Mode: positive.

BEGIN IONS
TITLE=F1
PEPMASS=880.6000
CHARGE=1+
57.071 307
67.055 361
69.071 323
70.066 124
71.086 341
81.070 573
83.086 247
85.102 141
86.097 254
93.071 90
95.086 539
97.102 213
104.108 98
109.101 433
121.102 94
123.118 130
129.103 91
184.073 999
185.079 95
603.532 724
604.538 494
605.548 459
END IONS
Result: Best ion formula, uncertain: C49H87NO10P+. A better scan would help confirm this. tR 4.9 min.
Annotated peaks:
605.548: C39H73O4+
603.532: C39H71O4+
184.073: C5H15NO4P+
123.118: C9H15+
121.102: C9H13+
109.101: C8H13+
104.108: C5H14NO+
97.102: C7H13+
95.086: C7H11+
93.071: C7H9+
86.097: C5H12N+
85.102: C6H13+
83.086: C6H11+
81.070: C6H9+
71.086: C5H11+
70.066: C4H8N+
69.071: C5H9+
67.055: C5H7+
57.071: C4H9+

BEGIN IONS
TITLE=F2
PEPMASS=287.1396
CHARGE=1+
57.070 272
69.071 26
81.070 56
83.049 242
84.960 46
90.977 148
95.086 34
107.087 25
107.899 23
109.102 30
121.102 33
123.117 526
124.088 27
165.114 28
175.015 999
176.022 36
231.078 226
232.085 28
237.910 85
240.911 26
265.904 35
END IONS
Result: C14H24O4P+; most likely C14H23O4P as [M+H]+. No structure assigned. A better scan would help confirm this. tR 4.0 min.
Annotated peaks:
231.078: C10H16O4P+
175.015: C6H8O4P+
123.117: C9H15+
83.049: C5H7O+
81.070: C6H9+
57.070: C4H9+
Structure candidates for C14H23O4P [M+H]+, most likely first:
5% (3,5-ditert-butylphenyl) dihydrogen phosphate, CC(C)(C)c1cc(OP(=O)(O)O)cc(C(C)(C)C)c1
4% (2,4-ditert-butylphenyl) dihydrogen phosphate, CC(C)(C)c1ccc(OP(=O)(O)O)c(C(C)(C)C)c1
4% dibutyl phenyl phosphate, CCCCOP(=O)(OCCCC)Oc1ccccc1
87% something else

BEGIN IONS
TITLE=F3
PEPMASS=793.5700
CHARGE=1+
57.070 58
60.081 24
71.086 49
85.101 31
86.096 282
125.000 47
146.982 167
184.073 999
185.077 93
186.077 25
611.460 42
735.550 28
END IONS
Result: Low-mass fragments fit 86.096 C5H12N+, 57.070 C4H9+. tR 5.5 min.

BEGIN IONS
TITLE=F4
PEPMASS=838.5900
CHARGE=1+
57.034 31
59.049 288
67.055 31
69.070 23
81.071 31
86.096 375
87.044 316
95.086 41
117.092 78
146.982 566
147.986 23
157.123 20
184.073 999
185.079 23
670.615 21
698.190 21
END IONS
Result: Low-mass fragments fit 87.044 C4H7O2+, 86.096 C5H12N+, 59.049 C3H7O+. tR 6.4 min.

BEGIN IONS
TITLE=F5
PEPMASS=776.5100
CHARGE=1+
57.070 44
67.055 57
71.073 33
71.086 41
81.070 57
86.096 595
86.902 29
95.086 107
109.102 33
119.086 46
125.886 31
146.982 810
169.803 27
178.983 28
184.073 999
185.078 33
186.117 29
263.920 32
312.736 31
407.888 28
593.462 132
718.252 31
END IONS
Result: Low-mass fragments fit 95.086 C7H11+, 86.096 C5H12N+, 81.070 C6H9+, 67.055 C5H7+. tR 7.6 min.

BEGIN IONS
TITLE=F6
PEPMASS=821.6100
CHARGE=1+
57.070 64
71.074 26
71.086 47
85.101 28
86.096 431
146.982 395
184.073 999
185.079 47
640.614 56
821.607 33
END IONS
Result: Low-mass fragments fit 86.096 C5H12N+, 57.070 C4H9+. tR 6.0 min.

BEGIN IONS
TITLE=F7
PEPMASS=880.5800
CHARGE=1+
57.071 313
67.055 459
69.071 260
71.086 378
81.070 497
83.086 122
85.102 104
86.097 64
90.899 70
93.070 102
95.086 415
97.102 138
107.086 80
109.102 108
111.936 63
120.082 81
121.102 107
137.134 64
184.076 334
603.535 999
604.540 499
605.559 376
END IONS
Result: Low-mass fragments fit 109.102 C8H13+, 97.102 C7H13+, 95.086 C7H11+, 93.070 C7H9+, 86.097 C5H12N+, 85.102 C6H13+, 83.086 C6H11+, 81.070 C6H9+, 71.086 C5H11+, 69.071 C5H9+, 67.055 C5H7+, 57.071 C4H9+. tR 4.4 min.

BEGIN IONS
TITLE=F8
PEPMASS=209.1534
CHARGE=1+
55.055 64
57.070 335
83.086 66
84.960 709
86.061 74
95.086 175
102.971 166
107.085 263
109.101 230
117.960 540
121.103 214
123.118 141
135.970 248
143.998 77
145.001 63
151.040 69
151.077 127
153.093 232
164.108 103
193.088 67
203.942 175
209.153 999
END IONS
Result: Composition C13H21O2+; not identified further. tR 4.9 min.

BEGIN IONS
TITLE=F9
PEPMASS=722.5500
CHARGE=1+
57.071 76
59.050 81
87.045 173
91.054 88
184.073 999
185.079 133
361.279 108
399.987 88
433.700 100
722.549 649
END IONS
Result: Low-mass fragments fit 91.054 C7H7+, 87.045 C4H7O2+, 59.050 C3H7O+, 57.071 C4H9+. tR 6.3 min.

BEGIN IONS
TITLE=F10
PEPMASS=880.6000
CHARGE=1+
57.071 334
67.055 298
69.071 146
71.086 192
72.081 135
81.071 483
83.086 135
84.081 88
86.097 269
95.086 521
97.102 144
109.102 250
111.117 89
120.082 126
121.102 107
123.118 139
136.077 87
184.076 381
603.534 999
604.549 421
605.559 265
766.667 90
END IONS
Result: Low-mass fragments fit 123.118 C9H15+, 120.082 C8H10N+, 111.117 C8H15+, 97.102 C7H13+, 95.086 C7H11+, 86.097 C5H12N+, 84.081 C5H10N+, 83.086 C6H11+, 81.071 C6H9+, 72.081 C4H10N+, 71.086 C5H11+, 69.071 C5H9+, 67.055 C5H7+, 57.071 C4H9+. tR 4.4 min.

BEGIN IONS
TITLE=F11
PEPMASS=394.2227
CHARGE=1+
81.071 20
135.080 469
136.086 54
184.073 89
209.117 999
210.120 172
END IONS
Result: [M+NH4]+ of C21H28O6, probably Bisphenol A bis(2,3-dihydroxypropyl) ether, CC(C)(c1ccc(OCC(O)CO)cc1)c1ccc(OCC(O)CO)cc1. Class: Benzene and substituted derivatives. tR 3.4 min.
Annotated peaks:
209.117: C12H17O3+ from *C(C)(C)c1ccc(OCC(O)CO)cc1
135.080: C9H11O+
Structure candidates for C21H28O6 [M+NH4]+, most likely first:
90% Bisphenol A bis(2,3-dihydroxypropyl) ether, CC(C)(c1ccc(OCC(O)CO)cc1)c1ccc(OCC(O)CO)cc1
10% something else

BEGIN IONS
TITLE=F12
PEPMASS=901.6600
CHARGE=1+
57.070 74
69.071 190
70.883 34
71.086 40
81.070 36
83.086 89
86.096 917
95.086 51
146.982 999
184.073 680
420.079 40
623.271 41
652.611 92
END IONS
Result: Low-mass fragments fit 95.086 C7H11+, 86.096 C5H12N+, 83.086 C6H11+, 69.071 C5H9+, 57.070 C4H9+. tR 7.6 min.

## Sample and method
Organism: Homo sapiens
Acquired on: Q Exactive
Preparation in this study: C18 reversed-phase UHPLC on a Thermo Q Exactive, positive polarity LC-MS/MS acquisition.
Material: blood plasma
Method: C18 RP-UHPLC, positive mode, Q Exactive
Data set: ONR HumanStudy
